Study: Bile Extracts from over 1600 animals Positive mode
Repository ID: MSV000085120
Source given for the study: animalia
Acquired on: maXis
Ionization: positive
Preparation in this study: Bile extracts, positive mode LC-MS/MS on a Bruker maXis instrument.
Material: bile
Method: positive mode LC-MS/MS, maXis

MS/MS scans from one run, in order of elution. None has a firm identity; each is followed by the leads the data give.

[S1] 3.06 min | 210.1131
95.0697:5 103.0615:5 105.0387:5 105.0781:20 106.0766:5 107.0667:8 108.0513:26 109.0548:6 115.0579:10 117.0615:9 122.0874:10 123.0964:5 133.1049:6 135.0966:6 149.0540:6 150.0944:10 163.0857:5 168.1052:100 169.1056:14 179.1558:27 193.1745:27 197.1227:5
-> Tentative composition C11H16NO3+. This scan alone may not settle the call. Some main peaks are unassigned, so the spectrum may be mixed.

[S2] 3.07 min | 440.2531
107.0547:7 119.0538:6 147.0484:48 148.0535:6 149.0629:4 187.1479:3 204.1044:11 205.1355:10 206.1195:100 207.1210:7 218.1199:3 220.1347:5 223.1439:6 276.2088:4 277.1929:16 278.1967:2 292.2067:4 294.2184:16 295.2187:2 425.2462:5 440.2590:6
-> Ion formula C25H34N3O4+; adduct and structure open. This scan alone may not settle the call.

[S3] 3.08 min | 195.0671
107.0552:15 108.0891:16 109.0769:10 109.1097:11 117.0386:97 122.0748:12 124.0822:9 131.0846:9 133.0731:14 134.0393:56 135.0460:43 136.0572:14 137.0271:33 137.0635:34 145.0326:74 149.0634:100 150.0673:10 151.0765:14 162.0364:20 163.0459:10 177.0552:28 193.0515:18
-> Precursor loses CO2 to 151.0765, C2H4O2 to 135.0460.

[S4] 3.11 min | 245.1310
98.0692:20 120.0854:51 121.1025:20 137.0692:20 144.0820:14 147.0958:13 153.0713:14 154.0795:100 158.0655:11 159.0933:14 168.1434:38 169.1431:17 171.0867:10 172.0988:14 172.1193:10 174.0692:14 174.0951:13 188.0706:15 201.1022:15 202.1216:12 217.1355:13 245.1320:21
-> Precursor loses CO to 217.1355. Small ions: 121.1025 C9H13+.

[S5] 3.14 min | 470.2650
107.0543:6 126.0963:9 145.0343:24 147.0495:10 177.0569:100 178.0571:9 197.1336:9[C15H17+] 197.1662:8[C11H21N2O+] 204.0995:12 206.1206:64 207.1217:10 223.1511:8 234.1098:9 235.1217:7[C16H15N2+] 236.1291:12[C13H18NO3+] 277.1912:20[C16H25N2O2+ (loss of C10H11NO3)] 292.2059:6[C21H26N+ (loss of C5H10N2O5)] 294.2162:19[C16H28N3O2+ (loss of C10H8O3)] 305.1864:7 325.2811:6 467.3851:6 470.2650:13[precursor]
-> Ion C26H36N3O5+, likely [M+H]+ of C26H35N3O5; structure open. Confidence 0.75.

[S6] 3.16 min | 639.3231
116.0769:39 120.0867:21 187.1466:21[C14H19+] 200.0946:30 218.1016:28[C9H16NO5+] 236.1087:23[C16H14NO+] 251.1406:31 263.1395:100[C14H19N2O3+] 264.1390:18[C18H18NO+] 265.1570:53[C19H21O+] 269.1448:16[C8H21N4O6+] 279.1320:25 293.1459:24[C10H21N4O6+] 295.1663:66 296.1671:19 297.1483:16[C19H21O3+] 313.1779:62 323.1582:52 331.1869:43 341.1710:30 440.2215:16[C17H34N3O10+ (loss of C13H13NO)] 470.2329:16
-> Tentative composition C30H47N4O11+. Confidence 0.64.
Ranked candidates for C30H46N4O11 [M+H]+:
- CC(C)CC(NC(=O)C(NCC(=O)C(O)C(O)C(O)CO)C(C)O)C(=O)NC(Cc1ccccc1)C(=O)N1CCCC1C(=O)O (in silico), p=0.14
- other, p=0.86

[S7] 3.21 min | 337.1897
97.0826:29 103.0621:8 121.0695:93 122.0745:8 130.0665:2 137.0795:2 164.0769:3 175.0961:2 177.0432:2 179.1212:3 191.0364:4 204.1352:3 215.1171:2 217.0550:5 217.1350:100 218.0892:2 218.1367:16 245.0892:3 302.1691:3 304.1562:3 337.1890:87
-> Ion formula C21H25N2O2+; adduct and structure open. This scan alone may not settle the call.

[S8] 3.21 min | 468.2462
145.0321:22 147.0481:26 149.0655:4 177.0574:100 178.0612:9 204.1048:36 204.1421:4 205.1015:5[C16H13+] 206.1204:7 221.1293:5[C12H17N2O2+] 233.1287:4[C13H17N2O2+] 234.1148:28 235.1175:7 275.1733:10[C16H23N2O2+ (loss of C10H11NO3)] 277.1989:4 292.2013:18[C16H26N3O2+ (loss of C10H8O3)] 293.2067:5 294.2179:4 305.1838:5[C17H25N2O3+ (loss of C9H9NO2)] 322.2091:14[C17H28N3O3+ (loss of C9H6O2)] 351.0896:4 468.2472:6[precursor]
-> [M+H]+ of C26H33N3O5; a weak lead is COc1cc(C=CC(=O)NCCCCN(CCCN)C(=O)C=Cc2ccc(O)cc2)ccc1O or something close to it. Class: Cinnamic acids and derivatives. Confidence 0.52.
Ranked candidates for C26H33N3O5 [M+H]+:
- COc1cc(C=CC(=O)NCCCCN(CCCN)C(=O)C=Cc2ccc(O)cc2)ccc1O, p=0.12
- COc1cc(C=CC(=O)NCCCCNCCCNC(=O)C=Cc2ccc(O)cc2)ccc1O, p=0.11
- COc1cc(C=CC(=O)N(CCCCN)CCCNC(=O)C=Cc2ccc(O)cc2)ccc1O, p=0.10
- COc1cc(C=CC(=O)NCCCNCCCCNC(=O)C=Cc2ccc(O)cc2)ccc1O, p=0.05
- other, p=0.62

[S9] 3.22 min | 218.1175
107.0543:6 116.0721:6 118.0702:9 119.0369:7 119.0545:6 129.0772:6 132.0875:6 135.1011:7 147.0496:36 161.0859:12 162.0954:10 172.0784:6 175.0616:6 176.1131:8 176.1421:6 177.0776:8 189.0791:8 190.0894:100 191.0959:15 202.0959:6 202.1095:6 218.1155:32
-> Tentative composition C13H16NO2+. Some main peaks are unassigned, so the spectrum may be mixed.

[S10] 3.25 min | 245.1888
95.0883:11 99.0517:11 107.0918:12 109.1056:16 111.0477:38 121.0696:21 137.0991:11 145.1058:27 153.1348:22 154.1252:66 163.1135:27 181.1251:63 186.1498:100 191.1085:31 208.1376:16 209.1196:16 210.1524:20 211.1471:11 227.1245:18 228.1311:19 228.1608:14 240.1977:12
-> Precursor loses NH3 to 228.1608, H2O + NH3 to 210.1524, C3H9NO2 to 154.1252.

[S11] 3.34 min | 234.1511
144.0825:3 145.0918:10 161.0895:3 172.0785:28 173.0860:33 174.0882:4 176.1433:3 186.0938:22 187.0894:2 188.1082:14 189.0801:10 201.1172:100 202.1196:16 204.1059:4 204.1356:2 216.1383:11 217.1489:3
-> Precursor loses C2H6O to 188.1082. Formula candidates: C11H24NO2S+ 0.78. The first would be C11H23NO2S as [M+H]+. Under C11H24NO2S+: assigned ions: 188.1082 C9H18NOS+, 186.0938 C9H16NOS+, 172.0785 C8H14NOS+.

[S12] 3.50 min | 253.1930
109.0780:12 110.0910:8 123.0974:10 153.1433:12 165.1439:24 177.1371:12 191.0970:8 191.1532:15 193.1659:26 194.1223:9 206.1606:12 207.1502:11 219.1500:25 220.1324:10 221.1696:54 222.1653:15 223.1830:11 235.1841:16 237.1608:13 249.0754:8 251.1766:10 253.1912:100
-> Precursor loses H2O to 235.1841, CH2O to 223.1830, C2H6O to 207.1502.

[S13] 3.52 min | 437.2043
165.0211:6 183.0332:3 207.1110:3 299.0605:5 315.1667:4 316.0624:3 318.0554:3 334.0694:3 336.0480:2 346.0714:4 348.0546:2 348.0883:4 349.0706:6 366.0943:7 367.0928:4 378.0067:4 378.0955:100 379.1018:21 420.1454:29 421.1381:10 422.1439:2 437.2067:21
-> Ion formula C23H30N2NaO5+; adduct and structure open. This ion alone may not settle the call. Some main peaks are unassigned, so the spectrum may be mixed.

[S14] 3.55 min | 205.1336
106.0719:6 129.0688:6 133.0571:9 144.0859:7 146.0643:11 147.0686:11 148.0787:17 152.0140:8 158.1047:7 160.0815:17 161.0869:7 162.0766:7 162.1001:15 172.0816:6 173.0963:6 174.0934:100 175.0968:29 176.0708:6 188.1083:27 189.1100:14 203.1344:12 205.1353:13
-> Tentative composition C12H17N2O+. Some main peaks are unassigned, so the spectrum may be mixed.

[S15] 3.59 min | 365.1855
97.0815:5 103.0612:8 120.0865:10 121.0692:28 131.0516:4 136.0771:3 137.0642:10 177.1000:2 180.0973:2 183.0351:3 191.0365:100 192.0402:8 193.0356:2 217.1355:3 223.0637:3 245.1285:70[C14H17N2O2+ (loss of C8H8O)] 246.1338:10 247.0980:10 346.2313:3 349.2291:3 363.2280:5 365.1850:60[precursor]
-> Tentative composition C22H25N2O3+. Confidence 0.66.
Ranked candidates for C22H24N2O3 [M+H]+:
- CC(C)c1c(Cc2ccccc2)n(COCc2ccccc2)c(=O)[nH]c1=O, p=0.21
- other, p=0.79

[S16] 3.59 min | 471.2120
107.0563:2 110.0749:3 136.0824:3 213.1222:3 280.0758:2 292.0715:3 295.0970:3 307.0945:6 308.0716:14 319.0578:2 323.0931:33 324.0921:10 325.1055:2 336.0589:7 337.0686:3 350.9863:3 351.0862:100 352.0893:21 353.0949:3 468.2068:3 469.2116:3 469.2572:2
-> Tentative composition C25H36NaO5S+. This ion alone may not settle the call. Some main peaks are unassigned, so the spectrum may be mixed.

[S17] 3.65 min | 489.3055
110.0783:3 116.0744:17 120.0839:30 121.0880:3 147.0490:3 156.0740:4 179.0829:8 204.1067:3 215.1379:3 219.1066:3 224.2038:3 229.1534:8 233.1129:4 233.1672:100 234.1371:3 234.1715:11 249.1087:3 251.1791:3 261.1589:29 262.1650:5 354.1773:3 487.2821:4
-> Ion C26H41N4O5+, likely [M+H]+ of C26H40N4O5; structure open. Some main peaks are unassigned, so the spectrum may be mixed.

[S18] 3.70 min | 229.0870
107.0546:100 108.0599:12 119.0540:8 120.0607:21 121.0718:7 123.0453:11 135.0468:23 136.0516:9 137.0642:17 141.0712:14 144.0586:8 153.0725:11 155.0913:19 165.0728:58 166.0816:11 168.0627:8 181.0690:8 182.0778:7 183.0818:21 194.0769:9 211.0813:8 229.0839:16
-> Tentative composition C14H13O3+. Some main peaks are unassigned, so the spectrum may be mixed.

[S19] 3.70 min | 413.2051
107.0532:2 117.0367:5 137.0651:4 145.0319:37 146.0322:2 149.0657:6 159.0866:3 177.0581:100 178.0612:11 188.0733:3 220.1333:15[C13H18NO2+ (loss of C10H11NO3)] 221.1409:2 237.1600:12[C13H21N2O2+ (loss of C10H8O3)] 238.1630:2 243.1035:3 273.1074:3 411.2424:3 411.2860:5
-> Ion C23H29N2O5+, likely [M+H]+ of C23H28N2O5; structure open. Class: Cinnamic acids and derivatives. Confidence 0.87.
Ranked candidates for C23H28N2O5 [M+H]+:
- COc1cc(C=CC(=O)NCCCCNC(=O)CCc2ccc(O)cc2)ccc1O (in silico), p=0.16
- COc1cc(C=CC(=O)N(CCCCN)C(=O)CCc2ccc(O)cc2)ccc1O (in silico), p=0.04
- other, p=0.80

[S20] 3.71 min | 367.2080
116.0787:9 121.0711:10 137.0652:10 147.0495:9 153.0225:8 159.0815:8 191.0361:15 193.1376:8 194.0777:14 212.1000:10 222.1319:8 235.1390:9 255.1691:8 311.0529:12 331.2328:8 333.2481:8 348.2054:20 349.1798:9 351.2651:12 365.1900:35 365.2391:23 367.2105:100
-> Tentative composition C20H31O6+. This scan alone may not settle the call.

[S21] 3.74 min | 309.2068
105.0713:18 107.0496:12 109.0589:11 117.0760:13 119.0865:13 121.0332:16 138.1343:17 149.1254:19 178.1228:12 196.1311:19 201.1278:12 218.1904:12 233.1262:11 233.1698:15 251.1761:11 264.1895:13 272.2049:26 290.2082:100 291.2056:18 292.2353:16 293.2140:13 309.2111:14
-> Unknown.

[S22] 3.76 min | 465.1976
110.0799:19 120.0887:12 133.0657:10[C9H9O+] 136.0615:15[C4H10NO4+] 137.0611:13[C8H9O2+] 150.1011:8 151.0926:8 156.0826:24 163.0424:8 191.0417:8[C7H8N2NaO3+] 203.1205:9 204.1063:8 211.1095:9 234.0928:8 294.1848:8 327.0874:54[C18H15O6+ (loss of C6H15N2Na)] 368.1127:12 422.2978:12 449.2672:10 463.1742:13 463.2876:9 465.2033:100[precursor]
-> Ion C24H30N2NaO6+, likely [M+Na]+ of C24H30N2O6; structure open. Class: Cinnamic acids and derivatives. This ion alone may not settle the call. Confidence 0.86.
